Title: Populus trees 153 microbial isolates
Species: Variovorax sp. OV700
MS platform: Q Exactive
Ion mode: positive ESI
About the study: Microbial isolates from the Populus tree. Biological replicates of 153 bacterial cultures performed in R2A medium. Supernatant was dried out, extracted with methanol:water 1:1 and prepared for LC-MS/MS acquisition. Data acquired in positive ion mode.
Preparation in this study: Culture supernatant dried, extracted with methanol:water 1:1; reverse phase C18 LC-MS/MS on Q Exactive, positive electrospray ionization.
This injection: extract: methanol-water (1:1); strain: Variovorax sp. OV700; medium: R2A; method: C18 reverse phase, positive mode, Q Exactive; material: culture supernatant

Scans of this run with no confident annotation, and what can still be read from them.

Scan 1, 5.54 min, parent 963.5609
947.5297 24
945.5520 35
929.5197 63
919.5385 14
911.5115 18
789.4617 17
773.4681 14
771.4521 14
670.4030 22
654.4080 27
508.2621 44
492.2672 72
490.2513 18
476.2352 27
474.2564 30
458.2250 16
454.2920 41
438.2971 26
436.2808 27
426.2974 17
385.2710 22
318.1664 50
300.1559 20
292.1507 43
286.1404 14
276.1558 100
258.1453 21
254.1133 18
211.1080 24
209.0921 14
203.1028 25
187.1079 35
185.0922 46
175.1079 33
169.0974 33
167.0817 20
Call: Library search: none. No formula scored well. Precursor loses H2O to 945.5520. Small ions: 169.0974 C8H13N2O2+, 167.0817 C8H11N2O2+.

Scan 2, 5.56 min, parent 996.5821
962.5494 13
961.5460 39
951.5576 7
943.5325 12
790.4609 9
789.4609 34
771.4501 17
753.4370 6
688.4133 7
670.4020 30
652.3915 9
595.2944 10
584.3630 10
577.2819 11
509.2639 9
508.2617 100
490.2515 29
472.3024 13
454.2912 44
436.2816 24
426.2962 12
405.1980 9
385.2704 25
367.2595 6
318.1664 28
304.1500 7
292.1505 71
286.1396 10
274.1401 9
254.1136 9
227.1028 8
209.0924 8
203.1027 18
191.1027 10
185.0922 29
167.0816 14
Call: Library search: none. No formula scored well. Precursor loses H2O + NH3 to 961.5460. Small ions: 167.0816 C8H11N2O2+.

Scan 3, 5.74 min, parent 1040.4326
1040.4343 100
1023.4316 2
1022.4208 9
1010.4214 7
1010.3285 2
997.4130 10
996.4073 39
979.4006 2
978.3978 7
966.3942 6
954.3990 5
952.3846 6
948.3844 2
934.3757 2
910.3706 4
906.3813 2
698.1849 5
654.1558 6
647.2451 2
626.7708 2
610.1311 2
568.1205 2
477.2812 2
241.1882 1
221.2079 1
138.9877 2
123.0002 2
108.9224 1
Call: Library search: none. No formula scored well. Precursor loses H2O to 1022.4208, CH2O to 1010.4214.

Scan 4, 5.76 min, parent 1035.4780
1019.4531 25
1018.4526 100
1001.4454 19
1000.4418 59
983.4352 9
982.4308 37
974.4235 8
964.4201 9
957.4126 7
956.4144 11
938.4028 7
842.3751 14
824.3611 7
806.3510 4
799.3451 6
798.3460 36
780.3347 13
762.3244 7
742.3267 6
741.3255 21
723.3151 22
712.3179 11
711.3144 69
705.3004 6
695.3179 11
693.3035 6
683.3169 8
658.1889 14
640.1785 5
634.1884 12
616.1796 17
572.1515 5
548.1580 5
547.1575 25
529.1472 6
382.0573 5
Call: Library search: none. No formula scored well. Precursor loses NH3 to 1018.4526, H2O + NH3 to 1000.4418.

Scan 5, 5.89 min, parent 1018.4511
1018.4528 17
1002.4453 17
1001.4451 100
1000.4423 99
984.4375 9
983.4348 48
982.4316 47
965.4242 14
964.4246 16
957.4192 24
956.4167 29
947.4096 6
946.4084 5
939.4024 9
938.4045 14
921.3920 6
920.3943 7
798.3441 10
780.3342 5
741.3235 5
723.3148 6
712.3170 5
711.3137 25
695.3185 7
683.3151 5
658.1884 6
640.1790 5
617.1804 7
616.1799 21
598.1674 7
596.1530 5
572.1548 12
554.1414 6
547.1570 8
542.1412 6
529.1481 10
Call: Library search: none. No formula scored well. Precursor loses H2O to 1000.4423, 2 H2O to 982.4316.

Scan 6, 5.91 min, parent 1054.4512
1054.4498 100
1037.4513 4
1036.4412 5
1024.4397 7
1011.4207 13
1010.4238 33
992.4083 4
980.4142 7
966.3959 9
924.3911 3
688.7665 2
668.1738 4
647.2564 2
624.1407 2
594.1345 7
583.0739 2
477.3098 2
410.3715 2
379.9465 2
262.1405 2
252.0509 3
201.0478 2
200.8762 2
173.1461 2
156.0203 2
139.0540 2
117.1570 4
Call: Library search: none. No formula scored well. Precursor loses H2O to 1036.4412, CH2O to 1024.4397.

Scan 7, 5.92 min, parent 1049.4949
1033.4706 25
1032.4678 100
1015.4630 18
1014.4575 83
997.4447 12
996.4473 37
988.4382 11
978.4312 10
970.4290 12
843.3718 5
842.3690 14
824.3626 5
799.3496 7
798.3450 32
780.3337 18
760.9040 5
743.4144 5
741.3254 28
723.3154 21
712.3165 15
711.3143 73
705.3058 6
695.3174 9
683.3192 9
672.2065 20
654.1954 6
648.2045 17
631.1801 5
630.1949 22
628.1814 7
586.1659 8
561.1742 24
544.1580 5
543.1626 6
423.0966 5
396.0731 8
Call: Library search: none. No formula scored well. Precursor loses NH3 to 1032.4678, H2O + NH3 to 1014.4575.

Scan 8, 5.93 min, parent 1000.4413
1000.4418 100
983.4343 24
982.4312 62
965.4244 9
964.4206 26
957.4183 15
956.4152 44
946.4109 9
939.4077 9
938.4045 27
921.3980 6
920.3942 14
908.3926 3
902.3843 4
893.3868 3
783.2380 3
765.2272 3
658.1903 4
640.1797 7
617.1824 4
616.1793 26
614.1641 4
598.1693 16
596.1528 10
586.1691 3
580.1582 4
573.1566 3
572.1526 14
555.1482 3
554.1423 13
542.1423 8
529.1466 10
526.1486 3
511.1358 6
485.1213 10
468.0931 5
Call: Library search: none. No formula scored well. Precursor loses H2O to 982.4312, 2 H2O to 964.4206, 3 H2O to 946.4109.

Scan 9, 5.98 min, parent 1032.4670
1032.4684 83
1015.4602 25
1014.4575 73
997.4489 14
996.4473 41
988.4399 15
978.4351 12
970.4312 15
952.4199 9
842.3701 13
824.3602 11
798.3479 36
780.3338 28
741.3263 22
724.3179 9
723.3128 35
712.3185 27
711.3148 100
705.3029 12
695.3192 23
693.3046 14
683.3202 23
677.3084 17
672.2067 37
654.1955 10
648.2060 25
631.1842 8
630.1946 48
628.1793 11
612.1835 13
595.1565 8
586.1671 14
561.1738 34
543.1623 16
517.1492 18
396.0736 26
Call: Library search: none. No formula scored well. Precursor loses H2O to 1014.4575, 2 H2O to 996.4473, 3 H2O to 978.4351.
